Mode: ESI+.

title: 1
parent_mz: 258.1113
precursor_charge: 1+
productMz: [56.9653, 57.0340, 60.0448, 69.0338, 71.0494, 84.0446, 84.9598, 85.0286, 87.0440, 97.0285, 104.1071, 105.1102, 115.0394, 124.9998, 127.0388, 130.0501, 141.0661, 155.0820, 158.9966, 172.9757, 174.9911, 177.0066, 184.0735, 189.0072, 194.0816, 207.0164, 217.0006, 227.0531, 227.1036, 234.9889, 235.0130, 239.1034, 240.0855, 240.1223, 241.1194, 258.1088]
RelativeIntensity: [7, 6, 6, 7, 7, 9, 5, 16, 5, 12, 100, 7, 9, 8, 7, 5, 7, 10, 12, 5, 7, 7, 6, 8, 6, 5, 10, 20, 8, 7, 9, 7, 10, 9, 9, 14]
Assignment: Tentative composition C8H21NO6P+. Confidence 0.56. Retention 21 s.
Fragment ions: 57.0340: C3H5O+; 60.0448: C2H6NO+; 69.0338: C4H5O+; 71.0494: C4H7O+; 84.0446: C4H6NO+; 85.0286: C4H5O2+; 87.0440: C4H7O2+; 97.0285: C5H5O2+; 104.1071: C5H14NO+; 115.0394: C5H7O3+; 124.9998: C2H6O4P+; 127.0388: C6H7O3+; 130.0501: C5H8NO3+; 184.0735: C5H15NO4P+ (C3H6O2 lost); 258.1088: C8H21NO6P+ precursor

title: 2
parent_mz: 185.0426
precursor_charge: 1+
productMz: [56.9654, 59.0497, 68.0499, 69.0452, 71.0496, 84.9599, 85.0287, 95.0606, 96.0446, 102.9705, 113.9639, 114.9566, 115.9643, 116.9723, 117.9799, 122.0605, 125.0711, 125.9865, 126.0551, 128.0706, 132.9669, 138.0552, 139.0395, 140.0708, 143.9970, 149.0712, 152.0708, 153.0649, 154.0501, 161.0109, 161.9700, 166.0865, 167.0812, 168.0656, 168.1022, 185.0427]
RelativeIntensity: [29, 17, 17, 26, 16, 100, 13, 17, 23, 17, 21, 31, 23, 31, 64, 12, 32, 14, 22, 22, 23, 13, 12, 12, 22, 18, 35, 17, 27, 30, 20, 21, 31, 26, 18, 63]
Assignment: Small ions: 85.0287 C4H5O2+, 71.0496 C4H7O+, 69.0452 C3H5N2+, 59.0497 C3H7O+. Retention 22 s.

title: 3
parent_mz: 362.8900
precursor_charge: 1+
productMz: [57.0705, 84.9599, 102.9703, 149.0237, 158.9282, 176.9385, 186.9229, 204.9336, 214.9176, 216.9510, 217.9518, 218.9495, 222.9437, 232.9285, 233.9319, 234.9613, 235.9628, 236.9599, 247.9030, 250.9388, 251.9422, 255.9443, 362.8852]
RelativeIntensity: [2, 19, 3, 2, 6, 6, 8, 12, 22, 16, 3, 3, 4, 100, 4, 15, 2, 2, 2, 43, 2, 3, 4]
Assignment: Likely inorganic or metal-containing ion. Confidence 0.80. Retention 15 s.

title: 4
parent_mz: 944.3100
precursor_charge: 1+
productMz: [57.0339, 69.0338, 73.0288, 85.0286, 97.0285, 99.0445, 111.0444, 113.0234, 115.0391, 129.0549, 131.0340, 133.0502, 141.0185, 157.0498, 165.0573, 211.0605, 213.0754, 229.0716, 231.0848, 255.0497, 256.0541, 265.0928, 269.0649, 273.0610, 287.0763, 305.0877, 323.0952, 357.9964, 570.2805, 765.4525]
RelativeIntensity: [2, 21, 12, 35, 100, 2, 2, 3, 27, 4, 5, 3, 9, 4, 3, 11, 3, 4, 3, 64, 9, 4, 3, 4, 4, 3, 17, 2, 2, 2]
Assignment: Small ions: 115.0391 C5H7O3+, 85.0286 C4H5O2+, 73.0288 C3H5O2+. Retention 23 s.

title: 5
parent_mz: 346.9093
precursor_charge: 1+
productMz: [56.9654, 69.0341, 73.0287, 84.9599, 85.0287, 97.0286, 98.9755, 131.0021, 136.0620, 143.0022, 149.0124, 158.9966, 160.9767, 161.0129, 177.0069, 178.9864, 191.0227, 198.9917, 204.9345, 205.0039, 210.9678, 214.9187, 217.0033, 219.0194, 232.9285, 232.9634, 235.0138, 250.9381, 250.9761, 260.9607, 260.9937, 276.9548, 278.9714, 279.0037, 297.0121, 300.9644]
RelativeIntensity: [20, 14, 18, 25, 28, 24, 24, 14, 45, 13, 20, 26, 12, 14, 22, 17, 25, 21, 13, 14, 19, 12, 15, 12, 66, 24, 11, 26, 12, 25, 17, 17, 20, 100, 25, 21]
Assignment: Small ions: 85.0287 C4H5O2+, 73.0287 C3H5O2+, 69.0341 C4H5O+. Retention 16 s.

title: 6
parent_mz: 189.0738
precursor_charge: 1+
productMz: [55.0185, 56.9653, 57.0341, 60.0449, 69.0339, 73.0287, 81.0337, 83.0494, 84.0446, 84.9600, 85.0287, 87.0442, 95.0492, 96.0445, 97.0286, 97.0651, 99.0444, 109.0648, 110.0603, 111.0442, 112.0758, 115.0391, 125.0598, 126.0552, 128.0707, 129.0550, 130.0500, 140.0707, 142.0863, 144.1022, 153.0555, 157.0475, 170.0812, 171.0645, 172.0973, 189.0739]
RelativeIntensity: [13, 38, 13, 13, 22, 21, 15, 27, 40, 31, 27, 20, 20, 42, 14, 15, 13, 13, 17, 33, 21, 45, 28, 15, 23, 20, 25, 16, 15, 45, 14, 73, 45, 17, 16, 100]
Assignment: Mass differences fit H2O to 171.0645, CH4O to 157.0475. Small ions: 130.0500 C5H8NO3+, 115.0391 C5H7O3+, 84.0446 C4H6NO+, 60.0449 C2H6NO+. Possible markers: 84.0446 (glutamate or glutamine fragment). Retention 23 s.

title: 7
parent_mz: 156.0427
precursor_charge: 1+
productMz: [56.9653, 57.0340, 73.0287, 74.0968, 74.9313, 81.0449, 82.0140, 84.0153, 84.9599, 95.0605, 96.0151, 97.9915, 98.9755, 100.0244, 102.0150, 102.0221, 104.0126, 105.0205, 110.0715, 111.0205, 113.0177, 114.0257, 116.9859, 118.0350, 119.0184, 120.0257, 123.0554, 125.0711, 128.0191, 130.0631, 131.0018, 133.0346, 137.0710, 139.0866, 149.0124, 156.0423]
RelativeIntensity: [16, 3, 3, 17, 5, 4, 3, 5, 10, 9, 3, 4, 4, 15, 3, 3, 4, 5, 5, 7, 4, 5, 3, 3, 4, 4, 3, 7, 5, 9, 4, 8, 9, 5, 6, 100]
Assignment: Mass differences fit CH3NO to 111.0205. Small ions: 73.0287 C3H5O2+, 57.0340 C3H5O+. Retention 17 s.

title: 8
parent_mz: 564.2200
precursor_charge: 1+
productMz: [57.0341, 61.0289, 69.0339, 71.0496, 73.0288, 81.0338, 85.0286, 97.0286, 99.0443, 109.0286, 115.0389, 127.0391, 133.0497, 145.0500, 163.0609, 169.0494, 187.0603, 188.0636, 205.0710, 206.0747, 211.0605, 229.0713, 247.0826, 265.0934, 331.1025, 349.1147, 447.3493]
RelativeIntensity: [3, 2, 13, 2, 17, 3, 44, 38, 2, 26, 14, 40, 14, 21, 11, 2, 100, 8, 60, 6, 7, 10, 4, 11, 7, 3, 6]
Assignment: Small ions: 115.0389 C5H7O3+, 85.0286 C4H5O2+, 73.0288 C3H5O2+, 69.0339 C4H5O+. Formula candidates: C24H39NO12P+ 0.29. Retention 21 s.

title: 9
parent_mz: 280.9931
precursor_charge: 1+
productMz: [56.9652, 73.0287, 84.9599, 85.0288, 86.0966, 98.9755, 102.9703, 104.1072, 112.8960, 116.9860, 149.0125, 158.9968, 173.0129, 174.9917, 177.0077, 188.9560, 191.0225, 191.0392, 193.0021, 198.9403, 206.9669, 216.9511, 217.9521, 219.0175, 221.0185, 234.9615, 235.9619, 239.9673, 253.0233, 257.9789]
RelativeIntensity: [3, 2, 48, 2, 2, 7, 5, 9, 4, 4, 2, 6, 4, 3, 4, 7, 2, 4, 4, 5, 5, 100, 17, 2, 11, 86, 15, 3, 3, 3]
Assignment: Likely inorganic or metal-containing ion. Confidence 0.80. Retention 16 s.

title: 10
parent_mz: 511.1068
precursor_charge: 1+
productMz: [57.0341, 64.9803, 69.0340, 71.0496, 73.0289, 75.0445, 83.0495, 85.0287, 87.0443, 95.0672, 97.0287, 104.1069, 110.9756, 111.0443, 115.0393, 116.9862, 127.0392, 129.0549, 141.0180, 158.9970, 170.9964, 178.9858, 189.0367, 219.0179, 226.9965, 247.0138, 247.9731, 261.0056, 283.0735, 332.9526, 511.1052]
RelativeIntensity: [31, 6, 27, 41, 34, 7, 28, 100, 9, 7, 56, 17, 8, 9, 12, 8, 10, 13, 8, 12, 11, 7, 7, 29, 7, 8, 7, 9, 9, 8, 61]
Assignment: Ion C17H28KO15+, likely [M+K]+ of C17H28O15; structure open. Likely class: Organooxygen compounds. This ion alone may not settle the call. Confidence 0.84. Retention 18 s.
Fragment ions: 57.0341: C3H5O+; 69.0340: C4H5O+; 71.0496: C4H7O+; 73.0289: C3H5O2+; 75.0445: C3H7O2+; 83.0495: C5H7O+; 85.0287: C4H5O2+; 87.0443: C4H7O2+; 97.0287: C5H5O2+; 111.0443: C6H7O2+; 115.0393: C5H7O3+; 127.0392: C6H7O3+; 129.0549: C6H9O3+; 141.0180: C6H5O4+; 283.0735: C15H16KO3+; 511.1052: C17H28KO15+ precursor

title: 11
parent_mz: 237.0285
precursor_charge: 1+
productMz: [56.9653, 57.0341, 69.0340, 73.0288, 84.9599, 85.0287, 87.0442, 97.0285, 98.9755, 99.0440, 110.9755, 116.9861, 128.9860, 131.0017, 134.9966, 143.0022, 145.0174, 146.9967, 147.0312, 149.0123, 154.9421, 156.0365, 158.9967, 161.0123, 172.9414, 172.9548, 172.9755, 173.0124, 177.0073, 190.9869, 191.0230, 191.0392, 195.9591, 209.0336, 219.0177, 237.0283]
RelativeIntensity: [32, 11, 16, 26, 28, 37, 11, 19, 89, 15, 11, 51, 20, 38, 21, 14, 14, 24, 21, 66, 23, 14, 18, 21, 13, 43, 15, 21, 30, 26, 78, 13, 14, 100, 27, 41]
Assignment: Likely calcium adduct ion: CaC6H13O7+. Confidence 0.93. Retention 18 s.

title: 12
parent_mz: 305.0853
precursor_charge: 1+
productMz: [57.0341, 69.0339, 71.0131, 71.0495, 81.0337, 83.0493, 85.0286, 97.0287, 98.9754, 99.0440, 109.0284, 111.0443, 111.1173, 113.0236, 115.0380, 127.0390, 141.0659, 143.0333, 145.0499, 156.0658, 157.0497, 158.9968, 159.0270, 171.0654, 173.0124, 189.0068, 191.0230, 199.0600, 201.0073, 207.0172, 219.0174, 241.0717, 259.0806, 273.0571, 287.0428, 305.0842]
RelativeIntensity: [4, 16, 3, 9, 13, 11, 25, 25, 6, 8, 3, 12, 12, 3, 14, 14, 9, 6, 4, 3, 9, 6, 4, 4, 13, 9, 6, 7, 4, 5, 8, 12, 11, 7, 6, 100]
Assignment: Tentative composition C10H18NaO9+. A better scan would help confirm this. Confidence 0.73. Retention 21 s.
Fragment ions: 57.0341: C3H5O+; 69.0339: C4H5O+; 71.0131: C3H3O2+; 71.0495: C4H7O+; 81.0337: C5H5O+; 83.0493: C5H7O+; 85.0286: C4H5O2+; 97.0287: C5H5O2+; 99.0440: C5H7O2+; 109.0284: C6H5O2+; 111.0443: C6H7O2+; 113.0236: C5H5O3+; 127.0390: C6H7O3+; 143.0333: C6H7O4+; 145.0499: C6H9O4+; 157.0497: C7H9O4+; 159.0270: C4H8NaO5+; 171.0654: C8H11O4+; 199.0600: C9H11O5+; 259.0806: C9H16NaO7+ (CH2O2 lost); 273.0571: C9H14NaO8+ (CH4O lost); 305.0842: C10H18NaO9+ precursor

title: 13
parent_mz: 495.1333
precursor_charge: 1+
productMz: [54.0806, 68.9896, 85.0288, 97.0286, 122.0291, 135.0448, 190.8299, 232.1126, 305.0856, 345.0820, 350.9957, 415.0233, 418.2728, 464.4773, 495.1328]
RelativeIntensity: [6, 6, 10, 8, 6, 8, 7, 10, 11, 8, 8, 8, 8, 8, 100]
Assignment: Composition C17H28NaO15+; not identified further. This ion alone may not settle the call. Retention 22 s.

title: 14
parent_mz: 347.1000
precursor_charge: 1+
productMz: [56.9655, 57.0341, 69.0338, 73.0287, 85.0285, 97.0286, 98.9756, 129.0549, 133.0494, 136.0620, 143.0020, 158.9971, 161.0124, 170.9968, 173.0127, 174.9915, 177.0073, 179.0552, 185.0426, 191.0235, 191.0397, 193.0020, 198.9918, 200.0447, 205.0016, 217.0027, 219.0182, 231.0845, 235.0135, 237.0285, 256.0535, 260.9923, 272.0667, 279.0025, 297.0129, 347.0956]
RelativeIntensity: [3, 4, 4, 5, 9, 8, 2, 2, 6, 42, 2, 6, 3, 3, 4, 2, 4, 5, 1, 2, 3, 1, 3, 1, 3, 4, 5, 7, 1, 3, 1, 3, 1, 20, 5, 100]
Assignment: Small ions: 85.0285 C4H5O2+, 73.0287 C3H5O2+, 57.0341 C3H5O+. Retention 20 s.

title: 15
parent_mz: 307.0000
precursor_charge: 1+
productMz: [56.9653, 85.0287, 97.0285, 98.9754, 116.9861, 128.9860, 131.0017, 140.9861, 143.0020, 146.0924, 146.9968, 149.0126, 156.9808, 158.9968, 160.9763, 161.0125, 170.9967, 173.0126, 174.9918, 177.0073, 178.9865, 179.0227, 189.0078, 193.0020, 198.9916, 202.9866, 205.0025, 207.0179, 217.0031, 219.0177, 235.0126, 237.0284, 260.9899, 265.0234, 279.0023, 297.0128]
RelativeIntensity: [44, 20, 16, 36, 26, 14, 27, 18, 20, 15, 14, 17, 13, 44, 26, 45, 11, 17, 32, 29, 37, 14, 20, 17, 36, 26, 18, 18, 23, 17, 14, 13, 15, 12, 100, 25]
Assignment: Small ions: 85.0287 C4H5O2+. Retention 20 s.

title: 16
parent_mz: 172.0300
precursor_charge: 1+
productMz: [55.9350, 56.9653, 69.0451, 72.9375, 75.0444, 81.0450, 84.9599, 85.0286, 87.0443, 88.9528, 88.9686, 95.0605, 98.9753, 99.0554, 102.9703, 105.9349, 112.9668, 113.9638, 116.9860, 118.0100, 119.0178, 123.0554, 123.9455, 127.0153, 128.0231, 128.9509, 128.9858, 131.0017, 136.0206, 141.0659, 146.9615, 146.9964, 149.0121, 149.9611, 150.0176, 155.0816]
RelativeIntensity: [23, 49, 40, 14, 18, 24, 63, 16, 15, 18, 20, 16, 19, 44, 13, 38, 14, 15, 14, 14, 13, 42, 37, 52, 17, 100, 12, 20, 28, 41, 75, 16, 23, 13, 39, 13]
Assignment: Small ions: 99.0554 C4H7N2O+, 95.0605 C5H7N2+, 81.0450 C4H5N2+, 69.0451 C3H5N2+. Retention 20 s.

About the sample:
MS platform: Q Exactive
Preparation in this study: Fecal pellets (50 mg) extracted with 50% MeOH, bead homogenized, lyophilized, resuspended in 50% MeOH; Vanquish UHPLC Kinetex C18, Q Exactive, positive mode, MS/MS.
Material: bedding
Run type: medium control
Dataset: ONR RatStudy
Tags: Sleep Deprivation
